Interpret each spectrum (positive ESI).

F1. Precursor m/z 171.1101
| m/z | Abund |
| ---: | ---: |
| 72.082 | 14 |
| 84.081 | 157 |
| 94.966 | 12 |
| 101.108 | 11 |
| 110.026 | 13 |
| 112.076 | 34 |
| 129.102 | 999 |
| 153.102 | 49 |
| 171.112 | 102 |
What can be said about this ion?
Composition C8H15N2O2+; not identified further. Retention 106 s.
Ranked candidates for C8H16N2O3 [M+H-H2O]+: 25% N-alpha-acetyllysine, CC(=O)NC(CCCCN)C(=O)O; 75% not listed
Peak formulas, by exact mass: 84.081 C5H10N+ (loss of C3H5NO2); 129.102 C6H13N2O+ (loss of C2H2O); 153.102 C8H13N2O+ (loss of H2O); 171.112 C8H15N2O2+ precursor

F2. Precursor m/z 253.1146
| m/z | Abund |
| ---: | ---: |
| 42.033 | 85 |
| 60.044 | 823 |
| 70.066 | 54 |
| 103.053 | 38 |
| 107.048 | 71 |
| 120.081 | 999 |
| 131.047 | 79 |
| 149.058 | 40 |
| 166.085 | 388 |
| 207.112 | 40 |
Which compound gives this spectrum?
By mass alone: 70.066 C4H8N+, 60.044 C2H6NO+, 42.033 C2H4N+. Formula: undetermined. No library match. Retention 115 s.

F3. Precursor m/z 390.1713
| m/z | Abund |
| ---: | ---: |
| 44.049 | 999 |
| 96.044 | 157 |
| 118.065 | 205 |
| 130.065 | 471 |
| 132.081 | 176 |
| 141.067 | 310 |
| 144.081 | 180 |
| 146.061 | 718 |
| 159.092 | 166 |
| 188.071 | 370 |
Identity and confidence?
By mass alone: 144.081 C10H10N+, 132.081 C9H10N+, 130.065 C9H8N+, 118.065 C8H8N+, 44.049 C2H6N+. Possible markers: 130.065 (indole methylene). Formula: undetermined. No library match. Retention 142 s.

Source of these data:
Source: Penicillium atrosanguineum
Mass spectrometer: 6545 Q-TOF LC/MS
Preparation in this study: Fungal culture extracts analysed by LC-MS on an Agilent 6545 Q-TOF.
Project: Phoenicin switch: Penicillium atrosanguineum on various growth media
